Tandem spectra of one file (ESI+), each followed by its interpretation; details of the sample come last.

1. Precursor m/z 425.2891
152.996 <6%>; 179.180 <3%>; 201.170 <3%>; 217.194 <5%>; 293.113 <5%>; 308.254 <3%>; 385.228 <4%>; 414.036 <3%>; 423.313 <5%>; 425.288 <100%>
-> Best ion formula, uncertain: C22H42NaO6+. A better scan would help confirm this. RT = 7.3 min

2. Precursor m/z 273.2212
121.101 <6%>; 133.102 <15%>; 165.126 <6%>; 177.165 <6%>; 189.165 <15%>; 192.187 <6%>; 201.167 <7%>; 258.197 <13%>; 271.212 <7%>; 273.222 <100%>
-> Best ion formula, uncertain: C19H29O+. RT = 7.3 min

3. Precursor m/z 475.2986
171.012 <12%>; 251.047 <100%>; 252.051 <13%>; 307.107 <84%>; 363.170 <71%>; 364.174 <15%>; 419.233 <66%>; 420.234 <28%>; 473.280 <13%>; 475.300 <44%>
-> C28H44O4P+; most likely C28H43O4P as [M+H]+. No structure assigned. Class: Organic phosphoric acids and derivatives. (p = 0.85). RT = 7.3 min.
Structure candidates for C28H43O4P [M+H]+, most likely first: bis(2,4-ditert-butylphenyl) hydrogen phosphate, CC(C)(C)c1ccc(OP(=O)(O)Oc2ccc(C(C)(C)C)cc2C(C)(C)C)c(C(C)(C)C)c1: 0.30; bis(2,6-ditert-butylphenyl) hydrogen phosphate, CC(C)(C)c1cccc(C(C)(C)C)c1OP(=O)(O)Oc1c(C(C)(C)C)cccc1C(C)(C)C: 0.07; CC(C)(C)CC(C)(C)c1ccc(OP(=O)(O)Oc2ccc(C(C)(C)CC(C)(C)C)cc2)cc1: 0.04; bis(3,5-ditert-butylphenyl) hydrogen phosphate, CC(C)(C)c1cc(OP(=O)(O)Oc2cc(C(C)(C)C)cc(C(C)(C)C)c2)cc(C(C)(C)C)c1: 0.03; other: 0.56
Fragment ions: 251.047: C12H12O4P+; 363.170: C20H28O4P+; 419.233: C24H36O4P+ (C4H8 lost); 475.300: C28H44O4P+ precursor

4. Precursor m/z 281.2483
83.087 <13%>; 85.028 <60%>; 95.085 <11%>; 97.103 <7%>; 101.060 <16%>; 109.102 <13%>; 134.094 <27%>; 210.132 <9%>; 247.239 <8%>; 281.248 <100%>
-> Best ion formula, uncertain: C18H33O2+. (p = 0.87). RT = 7.4 min.
Fragment ions: 85.028: C4H5O2+; 95.085: C7H11+; 101.060: C5H9O2+; 281.248: C18H33O2+ precursor

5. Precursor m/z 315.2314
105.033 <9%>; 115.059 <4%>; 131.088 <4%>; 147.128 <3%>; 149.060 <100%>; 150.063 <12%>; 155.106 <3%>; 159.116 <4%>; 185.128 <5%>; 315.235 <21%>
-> C21H31O2+; most likely C21H30O2 as [M+H]+. No structure assigned. (p = 0.90). RT = 7.5 min.
Structure candidates for C21H30O2 [M+H]+, most likely first: Cannabichromene, CCCCCc1cc(O)c2c(c1)OC(C)(CCC=C(C)C)C=C2: 0.10; 4-Nerolidylcatechol, C=CC(C)(CCC=C(C)CCC=C(C)C)c1ccc(O)c(O)c1: 0.05; other: 0.85
Fragment ions: 105.033: C7H5O+; 149.060: C9H9O2+; 159.116: C12H15+; 315.235: C21H31O2+ precursor

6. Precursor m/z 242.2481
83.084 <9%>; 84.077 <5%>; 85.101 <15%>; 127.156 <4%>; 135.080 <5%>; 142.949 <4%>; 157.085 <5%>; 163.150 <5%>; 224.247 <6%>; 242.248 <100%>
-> Best ion formula, uncertain: C15H32NO+. RT = 7.5 min

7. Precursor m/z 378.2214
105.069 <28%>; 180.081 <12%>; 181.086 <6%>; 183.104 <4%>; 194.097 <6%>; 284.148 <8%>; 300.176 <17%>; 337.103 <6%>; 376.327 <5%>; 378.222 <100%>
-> Best ion formula, uncertain: C28H28N+. RT = 7.5 min

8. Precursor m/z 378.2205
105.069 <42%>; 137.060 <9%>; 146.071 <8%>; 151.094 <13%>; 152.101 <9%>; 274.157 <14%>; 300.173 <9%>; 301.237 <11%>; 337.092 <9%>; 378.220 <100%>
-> Losses from the precursor: C6H6 to 300.173. Fragments with one fitting formula: 146.071 C8H8N3+. No confident formula. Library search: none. RT = 7.5 min

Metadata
Instrument: maXis
Study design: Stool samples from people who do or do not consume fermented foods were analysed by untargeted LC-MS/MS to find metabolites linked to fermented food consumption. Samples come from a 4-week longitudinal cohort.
Run type: blank
Data set: Danone fermentation study
Keywords: fecal, fermentation, fermented foods
